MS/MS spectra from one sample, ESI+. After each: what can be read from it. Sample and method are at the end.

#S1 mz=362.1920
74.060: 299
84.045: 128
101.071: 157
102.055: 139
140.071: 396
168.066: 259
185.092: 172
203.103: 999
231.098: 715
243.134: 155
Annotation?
Tentatively Thr-Glu-Ile, CCC(C)C(NC(=O)C(CCC(=O)O)NC(=O)C(N)C(C)O)C(=O)O or a related isomer (C15H27N3O7, [M+H]+). Class: Polypeptides. Estimated probability 0.51. RT 1.4 min.
Chance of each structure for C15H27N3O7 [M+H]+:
- Thr-Glu-Leu, CC(C)CC(NC(=O)C(CCC(=O)O)NC(=O)C(N)C(C)O)C(=O)O, p=0.25
- Thr-Glu-Ile, CCC(C)C(NC(=O)C(CCC(=O)O)NC(=O)C(N)C(C)O)C(=O)O, p=0.09
- not listed, p=0.66
Assigned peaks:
- 74.060: C3H8NO+
- 84.045: C4H6NO+
- 101.071: C4H9N2O+
- 102.055: C4H8NO2+
- 140.071: C7H10NO2+
- 168.066: C8H10NO3+
- 185.092: C8H13N2O3+
- 203.103: C8H15N2O4+
- 231.098: C9H15N2O5+
- 243.134: C11H19N2O4+

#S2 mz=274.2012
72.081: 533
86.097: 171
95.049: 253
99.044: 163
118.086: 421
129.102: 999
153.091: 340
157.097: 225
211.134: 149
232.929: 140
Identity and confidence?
Best ion formula, uncertain: C14H28NO4+. This scan alone may not settle the call. Estimated probability 0.74. RT 1.7 min.
Assigned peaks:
- 72.081: C4H10N+
- 86.097: C5H12N+
- 95.049: C6H7O+
- 99.044: C5H7O2+
- 118.086: C5H12NO2+
- 211.134: C12H19O3+

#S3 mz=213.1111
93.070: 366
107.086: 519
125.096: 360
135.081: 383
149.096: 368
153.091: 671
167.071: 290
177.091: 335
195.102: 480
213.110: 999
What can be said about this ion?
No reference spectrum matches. Formula: undetermined. Neutral losses: H2O to 195.102, C2H4O2 to 153.091. Small ions: 107.086 C8H11+, 93.070 C7H9+. RT 1.5 min.

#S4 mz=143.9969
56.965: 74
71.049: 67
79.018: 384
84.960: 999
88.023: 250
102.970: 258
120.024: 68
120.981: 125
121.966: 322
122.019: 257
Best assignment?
Likely inorganic or metal-containing ion. Estimated probability 0.80. RT 1.7 min.

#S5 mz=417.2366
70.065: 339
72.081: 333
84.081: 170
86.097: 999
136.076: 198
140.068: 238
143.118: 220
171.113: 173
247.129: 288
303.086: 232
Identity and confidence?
Best ion formula, uncertain: C18H33N4O7+. This scan alone may not settle the call. Estimated probability 0.64. RT 1.4 min.
Assigned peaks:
- 70.065: C4H8N+
- 72.081: C4H10N+
- 84.081: C5H10N+
- 86.097: C5H12N+
- 136.076: C8H10NO+
- 143.118: C7H15N2O+
- 171.113: C8H15N2O2+
- 247.129: C10H19N2O5+

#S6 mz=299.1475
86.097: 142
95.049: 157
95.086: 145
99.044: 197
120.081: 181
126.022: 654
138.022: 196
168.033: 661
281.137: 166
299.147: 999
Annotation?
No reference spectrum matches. Formula: undetermined. Neutral losses: H2O to 281.137. Small ions: 120.081 C8H10N+, 95.086 C7H11+, 86.097 C5H12N+. Possible markers: 120.081 (phenylalanine immonium), 86.097 (leucine or isoleucine immonium). RT 1.9 min.

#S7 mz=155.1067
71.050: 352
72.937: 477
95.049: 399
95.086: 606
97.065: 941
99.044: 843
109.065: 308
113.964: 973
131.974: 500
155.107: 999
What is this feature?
Likely formula C9H14O2 ([M+H]+, ion C9H15O2+). Estimated probability 0.86. RT 1.5 min.
Assigned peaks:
- 71.050: C4H7O+
- 95.049: C6H7O+
- 95.086: C7H11+
- 97.065: C6H9O+
- 99.044: C5H7O2+
- 109.065: C7H9O+
- 155.107: C9H15O2+ (precursor)

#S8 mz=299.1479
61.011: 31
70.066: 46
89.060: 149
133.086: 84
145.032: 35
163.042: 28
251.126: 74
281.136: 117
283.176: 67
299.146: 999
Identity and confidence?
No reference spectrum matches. Formula: undetermined. Small ions: 89.060 C4H9O2+, 70.066 C4H8N+. Possible markers: 89.060 (polyethylene glycol unit), 70.066 (proline immonium). RT 1.4 min.

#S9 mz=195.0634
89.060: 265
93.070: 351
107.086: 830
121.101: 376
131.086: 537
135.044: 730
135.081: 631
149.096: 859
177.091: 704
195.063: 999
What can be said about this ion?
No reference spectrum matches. Formula: undetermined. Small ions: 93.070 C7H9+, 89.060 C4H9O2+. Possible markers: 89.060 (polyethylene glycol unit). RT 1.3 min.

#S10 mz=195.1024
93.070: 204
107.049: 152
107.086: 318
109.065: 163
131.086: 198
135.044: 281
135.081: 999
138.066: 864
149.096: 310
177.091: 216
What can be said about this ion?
Likely formula C11H14O3 ([M+H]+, ion C11H15O3+). Estimated probability 0.74. RT 1.7 min.
Assigned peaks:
- 93.070: C7H9+
- 107.049: C7H7O+
- 107.086: C8H11+
- 109.065: C7H9O+
- 131.086: C10H11+
- 135.044: C8H7O2+
- 135.081: C9H11O+
- 149.096: C10H13O+
- 177.091: C11H13O2+

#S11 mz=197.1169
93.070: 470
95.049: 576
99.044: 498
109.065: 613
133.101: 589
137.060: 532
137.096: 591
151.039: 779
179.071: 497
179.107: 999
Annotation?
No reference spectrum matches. Formula: undetermined. Neutral losses: H2O to 179.107, C2H4O2 to 137.096. Small ions: 93.070 C7H9+. RT 1.7 min.

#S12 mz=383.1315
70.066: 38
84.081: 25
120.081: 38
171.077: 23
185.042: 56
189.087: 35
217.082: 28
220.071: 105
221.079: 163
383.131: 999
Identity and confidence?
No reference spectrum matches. Formula: undetermined. Neutral losses: C6H10O5 to 221.079. Small ions: 120.081 C8H10N+, 84.081 C5H10N+, 70.066 C4H8N+. Possible markers: 120.081 (phenylalanine immonium), 84.081 (lysine or pipecolate immonium), 70.066 (proline immonium). RT 1.5 min.

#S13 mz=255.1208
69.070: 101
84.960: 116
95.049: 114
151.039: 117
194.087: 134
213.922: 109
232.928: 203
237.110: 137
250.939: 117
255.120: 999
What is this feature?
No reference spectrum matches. Formula: undetermined. Neutral losses: H2O to 237.110. Small ions: 69.070 C5H9+. RT 1.4 min.

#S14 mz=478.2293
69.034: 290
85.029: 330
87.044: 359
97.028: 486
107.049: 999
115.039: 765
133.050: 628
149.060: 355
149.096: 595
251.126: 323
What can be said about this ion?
Tentatively CC(CCc1ccc(O)cc1)OC1OC(COC2OCC(O)(CO)C2O)C(O)C(O)C1O or a related isomer (C21H32O11, [M+NH4]+). Class: Fatty Acyls. Estimated probability 0.61. RT 1.9 min.
Chance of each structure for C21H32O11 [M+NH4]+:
- CC(CCc1ccc(O)cc1)OC1OC(COC2OCC(O)(CO)C2O)C(O)C(O)C1O, p=0.61
- CC(CCc1ccc(O)cc1)OC1OC(COC2OC(CO)C(O)C2O)C(O)C(O)C1O, p=0.06
- CC(CCc1ccc(O)cc1)OC1OC(COC2OCC(O)C(O)C2O)C(O)C(O)C1O, p=0.03
- not listed, p=0.30
Assigned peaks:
- 69.034: C4H5O+
- 85.029: C4H5O2+
- 87.044: C4H7O2+
- 97.028: C5H5O2+
- 107.049: C7H7O+
- 115.039: C5H7O3+
- 133.050: C5H9O4+
- 149.060: C9H9O2+
- 149.096: C10H13O+

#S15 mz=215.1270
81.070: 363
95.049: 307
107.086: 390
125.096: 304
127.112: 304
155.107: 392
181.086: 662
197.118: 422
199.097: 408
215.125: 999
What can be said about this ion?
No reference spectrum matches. Formula: undetermined. Neutral losses: H2O to 197.118, C2H4O2 to 155.107. Small ions: 107.086 C8H11+, 81.070 C6H9+. RT 1.7 min.

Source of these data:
Source: Homo sapiens
Mass spectrometer: Q Exactive
Material: vagina
Clinical group: healthy
Extract: ethanol-water (9:1)
Method: C18 positive ESI, Q Exactive
Title: Amerindians UrbanizationGradient
